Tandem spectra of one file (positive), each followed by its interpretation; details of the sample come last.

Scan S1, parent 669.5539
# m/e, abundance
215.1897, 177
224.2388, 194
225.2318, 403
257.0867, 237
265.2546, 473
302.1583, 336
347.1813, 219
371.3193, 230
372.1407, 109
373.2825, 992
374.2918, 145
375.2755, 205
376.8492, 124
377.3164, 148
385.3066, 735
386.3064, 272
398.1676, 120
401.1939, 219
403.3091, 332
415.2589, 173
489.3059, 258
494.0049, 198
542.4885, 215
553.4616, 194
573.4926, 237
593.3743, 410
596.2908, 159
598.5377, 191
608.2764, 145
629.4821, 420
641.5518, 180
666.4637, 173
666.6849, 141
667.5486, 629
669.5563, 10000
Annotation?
Best ion formula, uncertain: C40H74N2NaO4+. This ion alone may not settle the call. Observed at 11.8 min.

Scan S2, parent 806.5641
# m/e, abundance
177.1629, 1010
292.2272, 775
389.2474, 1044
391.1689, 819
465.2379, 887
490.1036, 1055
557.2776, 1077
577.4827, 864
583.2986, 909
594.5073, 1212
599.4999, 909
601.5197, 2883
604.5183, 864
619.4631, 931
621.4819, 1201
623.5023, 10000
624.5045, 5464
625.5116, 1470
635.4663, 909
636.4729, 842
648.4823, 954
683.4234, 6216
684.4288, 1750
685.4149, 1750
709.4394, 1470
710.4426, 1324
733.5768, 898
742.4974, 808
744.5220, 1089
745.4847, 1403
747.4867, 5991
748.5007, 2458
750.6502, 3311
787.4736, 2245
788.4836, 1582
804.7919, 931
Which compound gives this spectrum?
A weak lead: PC O-36:4;O, C44H82NO8P, [M+Na]+. Observed at 11.9 min.

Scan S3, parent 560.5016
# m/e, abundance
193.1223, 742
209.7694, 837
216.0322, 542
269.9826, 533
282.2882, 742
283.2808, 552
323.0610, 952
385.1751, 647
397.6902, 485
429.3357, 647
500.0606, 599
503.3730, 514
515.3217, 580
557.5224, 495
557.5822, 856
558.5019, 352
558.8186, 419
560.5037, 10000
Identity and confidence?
Ion formula C34H67NNaO3+; adduct and structure open. This ion alone may not settle the call. Observed at 11.9 min.

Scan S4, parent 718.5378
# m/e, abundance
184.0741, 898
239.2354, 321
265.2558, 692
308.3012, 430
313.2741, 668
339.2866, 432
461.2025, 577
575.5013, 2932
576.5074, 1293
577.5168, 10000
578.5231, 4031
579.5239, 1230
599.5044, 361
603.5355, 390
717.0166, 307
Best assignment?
Ion formula C39H77NO8P+; adduct and structure open. Class: Glycerophospholipids. This scan alone may not settle the call. Estimated probability 0.97. Observed at 12.1 min.
Fragment ions: m/z 577.5168 C37H69O4+ (C2H8NO4P lost); m/z 575.5013 C37H67O4+ (C2H10NO4P lost); m/z 313.2741 C19H37O3+; m/z 184.0741 C5H15NO4P+

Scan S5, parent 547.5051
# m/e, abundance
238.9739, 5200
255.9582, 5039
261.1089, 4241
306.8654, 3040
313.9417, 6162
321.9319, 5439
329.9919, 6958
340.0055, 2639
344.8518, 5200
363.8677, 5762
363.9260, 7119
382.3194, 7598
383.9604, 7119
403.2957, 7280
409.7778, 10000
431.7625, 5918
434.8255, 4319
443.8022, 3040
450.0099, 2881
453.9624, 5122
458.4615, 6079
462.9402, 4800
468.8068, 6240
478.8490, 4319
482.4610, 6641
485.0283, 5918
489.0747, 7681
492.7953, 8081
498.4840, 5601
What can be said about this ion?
Likely inorganic or metal-containing ion. Estimated probability 0.65. Observed at 12.8 min.

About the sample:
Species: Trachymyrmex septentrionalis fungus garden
MS platform: maXis
This injection: extract: dichloromethane/methanol; method: C18 reversed phase, ESI, maXis Q-TOF; material: fungus garden
Data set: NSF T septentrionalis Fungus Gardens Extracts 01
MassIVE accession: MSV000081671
